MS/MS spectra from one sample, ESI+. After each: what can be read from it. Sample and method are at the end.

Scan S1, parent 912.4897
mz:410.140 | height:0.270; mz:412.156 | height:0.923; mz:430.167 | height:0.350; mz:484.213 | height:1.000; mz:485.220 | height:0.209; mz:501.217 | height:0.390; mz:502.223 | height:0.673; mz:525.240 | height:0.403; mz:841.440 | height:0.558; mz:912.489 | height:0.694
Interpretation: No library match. No confident formula. It comes off at 520 s.

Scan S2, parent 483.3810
mz:57.070 | height:0.008 | ion:C4H9+; mz:69.070 | height:0.010 | ion:C5H9+; mz:81.070 | height:0.010 | ion:C6H9+; mz:85.064 | height:0.013 | ion:C5H9O+; mz:95.086 | height:0.008 | ion:C7H11+; mz:97.101 | height:0.011 | ion:C7H13+; mz:125.096 | height:0.011 | ion:C8H13O+; mz:163.073 | height:0.008 | ion:C8H12NaO2+; mz:315.232 | height:0.008 | ion:C21H31O2+; mz:483.380 | height:1.000 | ion:C30H52NaO3+ precursor
Interpretation: Tentative composition C30H52NaO3+. Another ion of the same compound would help confirm this. (p = 0.61). It comes off at 513 s.

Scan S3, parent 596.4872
mz:81.070 | height:0.149 | ion:C6H9+; mz:84.081 | height:0.074 | ion:C5H10N+; mz:95.085 | height:0.052 | ion:C7H11+; mz:102.091 | height:0.306 | ion:C5H12NO+; mz:123.117 | height:0.386 | ion:C9H15+; mz:339.325 | height:0.423 | ion:C22H43O2+; mz:340.328 | height:0.057; mz:396.382 | height:1.000 | ion:C25H50NO2+; mz:397.385 | height:0.143; mz:596.487 | height:0.554 | ion:C35H66NO6+ precursor
Interpretation: C35H66NO6+; most likely C35H65NO6 as [M+H]+. No structure assigned. Class: Fatty Acyls. (p = 0.79). It comes off at 532 s.
Possible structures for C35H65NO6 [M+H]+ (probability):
CCCCCCCCCCCCCCCCCCCC(=O)OCCN1C(C)(C)CC(OC(=O)CCC(=O)O)CC1(C)C (in silico) 0.15
none of these 0.85

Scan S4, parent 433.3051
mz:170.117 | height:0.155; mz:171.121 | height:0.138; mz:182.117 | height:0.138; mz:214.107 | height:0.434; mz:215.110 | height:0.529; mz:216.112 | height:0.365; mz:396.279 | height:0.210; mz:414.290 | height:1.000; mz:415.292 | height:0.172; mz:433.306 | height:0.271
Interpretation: Ion formula C25H41N2O4+; adduct and structure open. Another ion of the same compound would help confirm this. It comes off at 529 s.

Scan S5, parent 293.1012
mz:69.070 | height:0.281 | ion:C5H9+; mz:81.070 | height:0.252 | ion:C6H9+; mz:83.085 | height:0.322 | ion:C6H11+; mz:95.085 | height:0.298 | ion:C7H11+; mz:97.101 | height:0.287 | ion:C7H13+; mz:109.101 | height:0.197 | ion:C8H13+; mz:229.085 | height:0.227 | ion:C14H13O3+ (CH2O2 + H2O lost); mz:257.080 | height:1.000 | ion:C15H13O4+ (2 H2O lost); mz:275.091 | height:0.344 | ion:C15H15O5+ (H2O lost); mz:275.273 | height:0.205
Interpretation: Tentatively Altenuene, COc1cc(O)c2c(c1)C1=CC(O)C(O)CC1(C)OC2=O or a related isomer (C15H16O6, [M+H]+). (p = 0.62). It comes off at 518 s.
Possible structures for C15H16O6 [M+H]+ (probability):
Altenuene, COc1cc(O)c2c(c1)C1=CC(O)C(O)CC1(C)OC2=O 0.48
none of these 0.52

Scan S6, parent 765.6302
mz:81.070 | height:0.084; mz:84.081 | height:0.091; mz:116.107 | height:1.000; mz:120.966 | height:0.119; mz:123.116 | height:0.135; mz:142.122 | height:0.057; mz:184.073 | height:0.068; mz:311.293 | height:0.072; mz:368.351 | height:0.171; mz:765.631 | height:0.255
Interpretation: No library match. No confident formula. Small ions: 142.122 C8H16NO+, 123.116 C9H15+, 116.107 C6H14NO+, 84.081 C5H10N+, 81.070 C6H9+. It comes off at 535 s.

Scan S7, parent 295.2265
mz:59.049 | height:0.302 | ion:C3H7O+; mz:71.085 | height:0.263 | ion:C5H11+; mz:81.070 | height:0.382 | ion:C6H9+; mz:93.070 | height:0.348 | ion:C7H9+; mz:99.080 | height:0.264 | ion:C6H11O+; mz:121.101 | height:0.262 | ion:C9H13+; mz:135.117 | height:0.273 | ion:C10H15+; mz:151.112 | height:0.343 | ion:C10H15O+; mz:259.097 | height:0.329; mz:277.216 | height:1.000 | ion:C18H29O2+ (H2O lost)
Interpretation: A weak lead: FA 18:3;O, C18H30O3, [M+H]+. (p = 0.54). It comes off at 534 s.

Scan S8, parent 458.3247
mz:69.070 | height:0.474 | ion:C5H9+; mz:83.085 | height:0.170 | ion:C6H11+; mz:109.064 | height:0.183 | ion:C7H9O+; mz:149.132 | height:0.280 | ion:C11H17+; mz:253.158 | height:0.934 | ion:C18H21O+; mz:254.161 | height:0.138; mz:285.221 | height:0.179 | ion:C20H29O+; mz:309.278 | height:0.158 | ion:C20H37O2+; mz:315.231 | height:1.000 | ion:C21H31O2+; mz:316.234 | height:0.146
Interpretation: Tentatively Jiangxienone, CC(C)C(C)C=CC(C)C1CCC2C(=CC(=O)OC3(C)CCC=CC3=O)C(=O)CCC21C (C28H40O4, [M+NH4]+). (p = 0.56). It comes off at 509 s.
Possible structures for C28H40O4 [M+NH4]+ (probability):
Jiangxienone, CC(C)C(C)C=CC(C)C1CCC2C(=CC(=O)OC3(C)CCC=CC3=O)C(=O)CCC21C 0.56
none of these 0.44

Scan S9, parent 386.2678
mz:95.085 | height:0.104 | ion:C7H11+; mz:170.117 | height:0.494 | ion:C9H16NO2+; mz:173.132 | height:0.303 | ion:C13H17+; mz:175.148 | height:0.106 | ion:C13H19+; mz:191.179 | height:0.175 | ion:C14H23+; mz:196.133 | height:0.265 | ion:C11H18NO2+; mz:214.107 | height:0.979; mz:368.257 | height:0.595 | ion:C24H34NO2+ (H2O lost); mz:369.261 | height:0.112; mz:386.268 | height:1.000 | ion:C24H36NO3+ precursor
Interpretation: C24H36NO3+; most likely C24H35NO3 as [M+H]+. No structure assigned. (p = 0.92). It comes off at 534 s.

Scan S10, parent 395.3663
mz:69.070 | height:1.000 | ion:C5H9+; mz:81.070 | height:0.325 | ion:C6H9+; mz:83.085 | height:0.407 | ion:C6H11+; mz:95.085 | height:0.326 | ion:C7H11+; mz:109.101 | height:0.341 | ion:C8H13+; mz:147.116 | height:0.332 | ion:C11H15+; mz:159.116 | height:0.331 | ion:C12H15+; mz:182.117 | height:0.995; mz:183.120 | height:0.600; mz:395.369 | height:0.767 | ion:C29H47+ precursor
Interpretation: Tentative composition C29H47+. (p = 0.78). It comes off at 522 s.
Possible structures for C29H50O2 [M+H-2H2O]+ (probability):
CCC(CCC(C)C1CCC2C3CC=C4CC(O)CCC4(C)C3CC(O)C12C)C(C)C 0.06
Ikshusterol, CCC(CCC(C)C1CCC2C3C(O)C=C4CC(O)CCC4(C)C3CCC12C)C(C)C 0.04
none of these 0.90

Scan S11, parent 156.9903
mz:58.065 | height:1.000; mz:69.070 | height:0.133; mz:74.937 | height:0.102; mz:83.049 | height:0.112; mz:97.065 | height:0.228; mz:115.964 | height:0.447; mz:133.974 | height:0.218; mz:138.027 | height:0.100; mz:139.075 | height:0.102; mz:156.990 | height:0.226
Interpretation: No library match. No confident formula. It comes off at 521 s.

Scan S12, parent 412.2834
mz:143.085 | height:0.089 | ion:C11H11+; mz:170.117 | height:0.169 | ion:C9H16NO2+; mz:182.117 | height:0.713 | ion:C10H16NO2+; mz:196.096 | height:0.101 | ion:C10H14NO3+; mz:213.163 | height:0.147 | ion:C16H21+; mz:214.107 | height:1.000; mz:225.163 | height:0.103 | ion:C17H21+; mz:231.174 | height:0.092 | ion:C16H23O+; mz:394.273 | height:0.256 | ion:C26H36NO2+ (H2O lost); mz:412.283 | height:0.566 | ion:C26H38NO3+ precursor
Interpretation: Ion formula C26H38NO3+; adduct and structure open. Class: Prenol lipids. (p = 0.99). It comes off at 520 s.

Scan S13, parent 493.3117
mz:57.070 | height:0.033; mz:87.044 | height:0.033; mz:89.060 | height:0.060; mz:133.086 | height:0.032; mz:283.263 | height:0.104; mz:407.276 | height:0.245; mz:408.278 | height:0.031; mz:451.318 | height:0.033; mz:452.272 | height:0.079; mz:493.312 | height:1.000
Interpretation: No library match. No confident formula. Small ions: 133.086 C6H13O3+, 89.060 C4H9O2+, 87.044 C4H7O2+, 57.070 C4H9+. Possible markers: 89.060 (polyethylene glycol unit). It comes off at 508 s.

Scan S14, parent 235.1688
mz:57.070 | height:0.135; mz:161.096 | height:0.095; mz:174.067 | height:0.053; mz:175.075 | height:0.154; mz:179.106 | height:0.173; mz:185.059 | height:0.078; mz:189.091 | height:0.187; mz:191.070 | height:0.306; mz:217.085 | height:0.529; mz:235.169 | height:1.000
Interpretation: Ion formula C15H23O2+; adduct and structure open. A better scan would help confirm this. It comes off at 522 s.

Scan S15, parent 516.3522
mz:125.023 | height:0.234 | ion:C6H5O3+; mz:149.059 | height:0.718 | ion:C9H9O2+; mz:177.054 | height:0.196 | ion:C10H9O3+; mz:193.049 | height:0.150 | ion:C10H9O4+; mz:195.065 | height:0.167 | ion:C10H11O4+; mz:221.044 | height:0.283 | ion:C11H9O5+; mz:239.054 | height:1.000 | ion:C11H11O6+; mz:295.117 | height:0.309; mz:351.179 | height:0.535; mz:475.261 | height:0.363
Interpretation: C27H50NO8+; most likely C27H46O8 as [M+NH4]+. No structure assigned. (p = 0.80). It comes off at 511 s.

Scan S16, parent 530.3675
mz:163.075 | height:0.439 | ion:C10H11O2+; mz:179.070 | height:0.353 | ion:C10H11O3+; mz:181.049 | height:0.754 | ion:C9H9O4+; mz:207.065 | height:0.486 | ion:C11H11O4+; mz:209.080 | height:0.386 | ion:C11H13O4+; mz:225.075 | height:0.239 | ion:C11H13O5+; mz:235.060 | height:0.278 | ion:C12H11O5+; mz:253.070 | height:1.000 | ion:C12H13O6+; mz:263.127 | height:0.419 | ion:C15H19O4+; mz:309.132 | height:0.384
Interpretation: C28H52NO8+; most likely C28H48O8 as [M+NH4]+. No structure assigned. (p = 0.87). It comes off at 523 s.

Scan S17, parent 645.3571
mz:57.070 | height:0.097 | ion:C4H9+; mz:109.101 | height:0.041 | ion:C8H13+; mz:127.111 | height:0.035 | ion:C8H15O+; mz:201.148 | height:0.137 | ion:C11H21O3+; mz:241.141 | height:0.049 | ion:C11H22NaO4+; mz:257.210 | height:0.110 | ion:C15H29O3+; mz:297.202 | height:0.033; mz:389.156 | height:0.220 | ion:C19H26NaO7+; mz:445.219 | height:0.170 | ion:C23H34NaO7+; mz:645.357 | height:1.000 | ion:C34H54NaO10+ precursor
Interpretation: C34H54NaO10+; most likely C34H54O10 as [M+Na]+. No structure assigned. (p = 0.81). It comes off at 525 s.

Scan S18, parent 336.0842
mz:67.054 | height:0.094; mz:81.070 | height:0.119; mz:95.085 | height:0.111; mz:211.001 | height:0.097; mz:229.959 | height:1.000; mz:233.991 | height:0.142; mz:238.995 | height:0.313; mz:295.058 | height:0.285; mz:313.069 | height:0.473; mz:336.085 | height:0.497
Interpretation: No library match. No confident formula. Small ions: 95.085 C7H11+, 81.070 C6H9+, 67.054 C5H7+. It comes off at 521 s.

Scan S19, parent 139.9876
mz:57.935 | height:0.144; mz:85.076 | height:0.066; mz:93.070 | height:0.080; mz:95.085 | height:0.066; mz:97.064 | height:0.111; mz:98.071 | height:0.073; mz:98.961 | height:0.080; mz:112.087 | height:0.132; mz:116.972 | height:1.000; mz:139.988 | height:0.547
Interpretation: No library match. No confident formula. It comes off at 525 s.

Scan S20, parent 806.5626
mz:67.054 | height:0.092 | ion:C5H7+; mz:81.070 | height:0.118 | ion:C6H9+; mz:86.096 | height:0.492 | ion:C5H12N+; mz:95.085 | height:0.099 | ion:C7H11+; mz:146.981 | height:1.000 | ion:C2H5NaO4P+; mz:184.073 | height:0.513; mz:601.517 | height:0.096; mz:623.498 | height:0.341; mz:747.490 | height:0.234 | ion:C41H73NaO8P+ (C3H9N lost); mz:806.564 | height:0.274 | ion:C44H82NNaO8P+ precursor
Interpretation: C44H82NNaO8P+; most likely C44H82NO8P as [M+Na]+. No structure assigned. Class: Glycerophospholipids. (p = 0.84). It comes off at 504 s.

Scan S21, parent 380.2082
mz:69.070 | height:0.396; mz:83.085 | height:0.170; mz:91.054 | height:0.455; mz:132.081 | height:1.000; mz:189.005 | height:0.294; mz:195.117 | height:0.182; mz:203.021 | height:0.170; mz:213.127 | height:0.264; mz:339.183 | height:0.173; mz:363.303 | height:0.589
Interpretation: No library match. No confident formula. Small ions: 132.081 C9H10N+, 91.054 C7H7+, 83.085 C6H11+, 69.070 C5H9+. Possible markers: 91.054 (benzyl or tropylium). It comes off at 514 s.

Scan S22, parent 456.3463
mz:69.070 | height:0.219 | ion:C5H9+; mz:253.195 | height:0.286 | ion:C19H25+; mz:271.205 | height:0.363 | ion:C19H27O+; mz:283.241 | height:0.162 | ion:C21H31+; mz:345.161 | height:0.219; mz:397.309 | height:0.253 | ion:C27H41O2+ (C2H5NO lost); mz:401.223 | height:0.566; mz:415.319 | height:1.000 | ion:C27H43O3+ (C2H3N lost); mz:416.322 | height:0.157; mz:456.346 | height:0.312 | ion:C29H46NO3+ precursor
Interpretation: Tentative composition C29H46NO3+. (p = 0.55). It comes off at 532 s.

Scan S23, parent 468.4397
mz:57.070 | height:0.157 | ion:C4H9+; mz:62.060 | height:0.428 | ion:C2H8NO+; mz:69.070 | height:0.233 | ion:C5H9+; mz:97.065 | height:0.266 | ion:C6H9O+; mz:311.294 | height:0.497 | ion:C20H39O2+; mz:328.321 | height:0.297 | ion:C20H42NO2+; mz:368.351 | height:0.391 | ion:C23H46NO2+; mz:409.309 | height:0.175; mz:427.318 | height:0.707; mz:468.440 | height:1.000 | ion:C29H58NO3+ precursor
Interpretation: C29H58NO3+; most likely C29H57NO3 as [M+H]+. No structure assigned. A better scan would help confirm this. (p = 0.80). It comes off at 523 s.
Possible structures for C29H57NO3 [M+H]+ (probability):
CCCCCCCCCCCCCCCCCC(=O)OCCN1C(C)(C)CC(O)CC1(C)C 0.36
none of these 0.64

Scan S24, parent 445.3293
mz:57.070 | height:0.169 | ion:C4H9+; mz:69.070 | height:0.932 | ion:C5H9+; mz:81.070 | height:0.167 | ion:C6H9+; mz:83.085 | height:0.284 | ion:C6H11+; mz:95.085 | height:0.161 | ion:C7H11+; mz:145.101 | height:0.163 | ion:C11H13+; mz:343.262 | height:1.000 | ion:C23H35O2+; mz:344.265 | height:0.162; mz:393.313 | height:0.208; mz:409.271 | height:0.176
Interpretation: C28H45O4+; most likely C28H44O4 as [M+H]+. No structure assigned. (p = 0.82). It comes off at 536 s.

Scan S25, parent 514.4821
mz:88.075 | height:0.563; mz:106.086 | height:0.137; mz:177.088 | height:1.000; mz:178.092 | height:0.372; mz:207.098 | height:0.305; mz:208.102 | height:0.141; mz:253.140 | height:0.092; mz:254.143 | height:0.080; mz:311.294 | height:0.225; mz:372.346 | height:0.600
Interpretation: Tentative composition C31H64NO4+. Another ion of the same compound would help confirm this. Some main peaks are unassigned, so the spectrum may be mixed. It comes off at 535 s.

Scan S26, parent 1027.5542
mz:107.049 | height:0.118 | ion:C7H7O+; mz:133.064 | height:0.185 | ion:C9H9O+; mz:135.080 | height:1.000 | ion:C9H11O+; mz:147.080 | height:0.047 | ion:C10H11O+; mz:173.096 | height:0.369 | ion:C12H13O+; mz:191.106 | height:0.230 | ion:C12H15O2+; mz:285.148 | height:0.106 | ion:C18H21O3+; mz:309.205 | height:0.093 | ion:C18H29O4+; mz:325.179 | height:0.233 | ion:C21H25O3+; mz:457.236 | height:0.070 | ion:C30H33O4+
Interpretation: Tentative composition C63H79O12+. (p = 0.52). It comes off at 513 s.

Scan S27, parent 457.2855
mz:253.194 | height:0.045 | ion:C19H25+; mz:271.205 | height:0.045; mz:289.098 | height:0.118 | ion:C16H18O3P+; mz:345.160 | height:0.390 | ion:C20H26O3P+; mz:346.164 | height:0.054; mz:401.223 | height:1.000 | ion:C24H34O3P+ (C4H8 lost); mz:402.226 | height:0.163; mz:415.319 | height:0.116; mz:416.323 | height:0.051; mz:457.283 | height:0.199 | ion:C28H42O3P+ precursor
Interpretation: Tentative composition C28H42O3P+. (p = 0.71). It comes off at 529 s.
Possible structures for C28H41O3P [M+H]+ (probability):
CC(C)(C)c1cc(C(C)(C)C)c2op(O)oc3c(C(C)(C)C)cc(C(C)(C)C)cc3c2c1 0.27
none of these 0.73

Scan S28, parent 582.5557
mz:102.091 | height:0.059 | ion:C5H12NO+; mz:123.117 | height:0.069 | ion:C9H15+; mz:127.111 | height:0.047 | ion:C8H15O+; mz:184.169 | height:1.000 | ion:C11H22NO+; mz:185.173 | height:0.053; mz:311.294 | height:0.089 | ion:C20H39O2+; mz:368.351 | height:0.198 | ion:C23H46NO2+; mz:382.367 | height:0.057 | ion:C24H48NO2+; mz:565.529 | height:0.033; mz:582.555 | height:0.810 | ion:C35H72N3O3+ precursor
Interpretation: Tentative composition C35H72N3O3+. A better scan would help confirm this. (p = 0.72). It comes off at 526 s.

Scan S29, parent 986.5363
mz:107.049 | height:0.092 | ion:C7H7O+; mz:133.065 | height:0.050 | ion:C9H9O+; mz:135.080 | height:1.000 | ion:C9H11O+; mz:173.096 | height:0.195 | ion:C12H13O+; mz:191.106 | height:0.334 | ion:C12H15O2+; mz:209.117 | height:0.218 | ion:C12H17O3+; mz:251.164 | height:0.120 | ion:C15H23O3+; mz:325.179 | height:0.169 | ion:C21H25O3+; mz:475.247 | height:0.038; mz:493.258 | height:0.045 | ion:C30H37O6+
Interpretation: C60H76NO11+; most likely C60H72O11 as [M+NH4]+. No structure assigned. (p = 0.74). It comes off at 505 s.
Possible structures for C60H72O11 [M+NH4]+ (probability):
CC(C)OCC(O)COc1ccc(C(C)(C)c2ccc(OCC(O)COc3ccc(C(C)(C)c4ccc(OCC(O)COc5ccc(C(C)(C)c6ccc(OCC7CO7)cc6)cc5)cc4)cc3)cc2)cc1 (in silico) 0.13
none of these 0.87

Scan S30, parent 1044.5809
mz:107.049 | height:0.115 | ion:C7H7O+; mz:133.064 | height:0.080 | ion:C9H9O+; mz:135.080 | height:1.000 | ion:C9H11O+; mz:147.080 | height:0.039; mz:161.096 | height:0.038; mz:173.096 | height:0.295 | ion:C12H13O+; mz:191.106 | height:0.359 | ion:C12H15O2+; mz:309.205 | height:0.089 | ion:C18H29O4+; mz:325.179 | height:0.195 | ion:C21H25O3+; mz:457.236 | height:0.059 | ion:C30H33O4+
Interpretation: C63H82NO12+; most likely C63H78O12 as [M+NH4]+. No structure assigned. (p = 0.77). It comes off at 513 s.

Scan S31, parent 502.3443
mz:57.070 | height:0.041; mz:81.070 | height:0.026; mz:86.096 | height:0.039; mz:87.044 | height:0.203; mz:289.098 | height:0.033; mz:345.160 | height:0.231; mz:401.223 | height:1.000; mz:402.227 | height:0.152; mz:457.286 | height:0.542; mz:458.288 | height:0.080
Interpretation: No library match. No confident formula. Losses from the precursor: C2H7N to 457.286. Small ions: 87.044 C4H7O2+. It comes off at 529 s.

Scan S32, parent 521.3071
mz:62.982 | height:0.025; mz:89.060 | height:0.018; mz:223.144 | height:0.040; mz:279.206 | height:0.018; mz:309.278 | height:0.560 | ion:C20H37O2+; mz:310.281 | height:0.141; mz:325.211 | height:0.042; mz:409.268 | height:0.020; mz:465.245 | height:0.091 | ion:C23H38NaO8+ (C4H8 lost); mz:521.306 | height:1.000 | ion:C27H46NaO8+ precursor
Interpretation: C27H46NaO8+; most likely C27H46O8 as [M+Na]+. No structure assigned. Another ion of the same compound would help confirm this. (p = 0.73). It comes off at 515 s.

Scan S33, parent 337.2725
mz:67.054 | height:0.429 | ion:C5H7+; mz:69.070 | height:0.353 | ion:C5H9+; mz:81.070 | height:0.620 | ion:C6H9+; mz:83.085 | height:0.285 | ion:C6H11+; mz:95.085 | height:0.539 | ion:C7H11+; mz:97.101 | height:0.224 | ion:C7H13+; mz:109.101 | height:0.301 | ion:C8H13+; mz:231.954 | height:0.465; mz:315.064 | height:0.232; mz:337.272 | height:1.000 | ion:C21H37O3+ precursor
Interpretation: Probably MG 18:2, C21H38O4, as [M+H-H2O]+. (p = 0.73). It comes off at 520 s.

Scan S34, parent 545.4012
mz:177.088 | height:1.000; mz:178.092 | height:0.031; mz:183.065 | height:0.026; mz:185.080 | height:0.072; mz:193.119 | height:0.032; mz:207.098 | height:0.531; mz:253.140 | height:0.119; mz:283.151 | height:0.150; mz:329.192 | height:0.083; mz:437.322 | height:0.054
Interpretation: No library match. Formula candidates: C28H58NaO8+ (score 0.19, explains 90%). It comes off at 536 s.

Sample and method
Organism: Alternaria
Mass spectrometer: Q Exactive
Run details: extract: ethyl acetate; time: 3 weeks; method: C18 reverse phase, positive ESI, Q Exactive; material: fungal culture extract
Project: Chemical and Genetic Fungal Diversity
Keywords: LCMS, ALTERNARIA
